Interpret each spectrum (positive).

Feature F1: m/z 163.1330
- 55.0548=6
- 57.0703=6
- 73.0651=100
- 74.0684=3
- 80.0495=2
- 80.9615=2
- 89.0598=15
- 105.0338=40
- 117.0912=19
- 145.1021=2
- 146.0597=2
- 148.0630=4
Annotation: Likely Diethylene glycol diethyl ether, CCOCCOCCOCC (C8H18O3, [M+H]+). Likely class: Organooxygen compounds. Estimated probability 0.78. RT 164 s.
Chance of each structure for C8H18O3 [M+H]+: 0.78 Diethylene glycol diethyl ether, CCOCCOCCOCC; 0.22 none of these
Fragment ions: 55.0548 C4H7+; 57.0703 C4H9+; 73.0651 C4H9O+ (*CCOCC); 89.0598 C4H9O2+ (*OCCOCC); 117.0912 C6H13O2+

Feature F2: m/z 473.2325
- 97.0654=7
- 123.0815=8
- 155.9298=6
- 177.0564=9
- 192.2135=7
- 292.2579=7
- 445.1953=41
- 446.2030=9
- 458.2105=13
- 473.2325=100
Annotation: Low-mass fragments fit 97.0654 C6H9O+. RT 505 s.

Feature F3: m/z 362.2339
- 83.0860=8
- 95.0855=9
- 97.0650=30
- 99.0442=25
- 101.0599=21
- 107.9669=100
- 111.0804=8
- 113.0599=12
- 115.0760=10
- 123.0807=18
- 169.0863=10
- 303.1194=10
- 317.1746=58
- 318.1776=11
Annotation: Low-mass fragments fit 115.0760 C6H11O2+, 113.0599 C6H9O2+, 101.0599 C5H9O2+, 99.0442 C5H7O2+, 97.0650 C6H9O+, 95.0855 C7H11+, 83.0860 C6H11+. RT 328 s.

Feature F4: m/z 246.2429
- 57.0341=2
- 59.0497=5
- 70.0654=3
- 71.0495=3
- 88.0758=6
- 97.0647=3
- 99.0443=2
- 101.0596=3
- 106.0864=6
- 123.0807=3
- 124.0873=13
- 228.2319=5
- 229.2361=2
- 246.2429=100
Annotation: The ion is C14H32NO2+. Estimated probability 1.00. RT 233 s.
Fragment ions: 57.0341 C3H5O+; 59.0497 C3H7O+; 71.0495 C4H7O+; 97.0647 C6H9O+; 101.0596 C5H9O2+; 228.2319 C14H30NO+; 246.2429 C14H32NO2+ (precursor)

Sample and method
Species: Homo sapiens
Instrument: Q Exactive
Preparation in this study: Teeth powdered, extracted with MeOH:H2O:EtOAc (1:1:1) with internal standard, dried, resuspended in MeOH:H2O; Vanquish UHPLC C18 column, Q Exactive, positive mode DDA.
Treatment: peroxymonosulfate bleaching
Material: tooth crown (enamel and dentin)
Method: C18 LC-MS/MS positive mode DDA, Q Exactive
Dataset: phase 3 300 human teeth samples
Tags: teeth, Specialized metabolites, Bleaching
